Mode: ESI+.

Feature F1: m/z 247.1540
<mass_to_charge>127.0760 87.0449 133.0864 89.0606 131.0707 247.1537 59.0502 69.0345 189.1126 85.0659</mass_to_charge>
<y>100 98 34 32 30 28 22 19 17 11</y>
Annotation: Low-mass fragments fit 133.0864 C6H13O3+, 131.0707 C6H11O3+, 127.0760 C7H11O2+, 89.0606 C4H9O2+, 87.0449 C4H7O2+, 69.0345 C4H5O+. RT = 2.1 min

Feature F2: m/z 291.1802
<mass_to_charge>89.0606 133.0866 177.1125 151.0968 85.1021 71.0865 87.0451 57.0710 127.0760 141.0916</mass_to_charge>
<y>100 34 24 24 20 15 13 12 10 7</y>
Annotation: Low-mass fragments fit 141.0916 C8H13O2+, 133.0866 C6H13O3+, 127.0760 C7H11O2+, 89.0606 C4H9O2+, 87.0451 C4H7O2+, 85.1021 C6H13+, 71.0865 C5H11+. RT = 2.1 min

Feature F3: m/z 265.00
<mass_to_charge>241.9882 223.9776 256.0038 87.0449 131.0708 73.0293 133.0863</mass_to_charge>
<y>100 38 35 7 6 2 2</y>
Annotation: Not annotated. RT = 2.2 min

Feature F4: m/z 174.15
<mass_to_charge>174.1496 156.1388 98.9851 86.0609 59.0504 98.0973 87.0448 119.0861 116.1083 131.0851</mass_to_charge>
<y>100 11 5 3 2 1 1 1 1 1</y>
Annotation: Low-mass fragments fit 156.1388 C9H18NO+, 98.0973 C6H12N+, 87.0448 C4H7O2+, 86.0609 C4H8NO+. RT = 2.2 min

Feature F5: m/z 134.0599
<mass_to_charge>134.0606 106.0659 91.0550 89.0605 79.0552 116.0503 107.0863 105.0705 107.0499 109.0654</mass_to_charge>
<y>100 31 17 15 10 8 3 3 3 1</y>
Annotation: Low-mass fragments fit 116.0503 C8H6N+, 107.0499 C7H7O+, 106.0659 C7H8N+, 91.0550 C7H7+, 89.0605 C4H9O2+, 79.0552 C6H7+. RT = 2.2 min

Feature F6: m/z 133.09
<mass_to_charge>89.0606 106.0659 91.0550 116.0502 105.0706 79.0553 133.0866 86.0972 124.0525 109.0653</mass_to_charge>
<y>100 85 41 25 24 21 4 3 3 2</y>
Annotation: Low-mass fragments fit 106.0659 C7H8N+, 105.0706 C8H9+, 91.0550 C7H7+, 79.0553 C6H7+. RT = 2.2 min

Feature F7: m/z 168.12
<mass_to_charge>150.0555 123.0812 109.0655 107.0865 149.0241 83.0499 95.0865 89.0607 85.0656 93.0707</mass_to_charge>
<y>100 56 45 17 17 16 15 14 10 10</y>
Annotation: Unknown. RT = 2.2 min

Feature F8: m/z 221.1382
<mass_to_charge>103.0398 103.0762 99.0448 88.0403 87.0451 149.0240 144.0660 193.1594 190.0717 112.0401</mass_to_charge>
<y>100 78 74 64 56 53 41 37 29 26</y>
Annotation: Low-mass fragments fit 103.0762 C5H11O2+, 103.0398 C4H7O3+, 87.0451 C4H7O2+. RT = 2.2 min

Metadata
Source: Caulobacter_sp
Acquired on: Q Exactive
Preparation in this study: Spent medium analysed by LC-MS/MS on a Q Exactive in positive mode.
Strain: URHA0033
Treatment: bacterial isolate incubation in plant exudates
Material: spent medium
Method: Q Exactive, positive mode, LC-MS/MS
Data set: Avena isolates exudates uptake
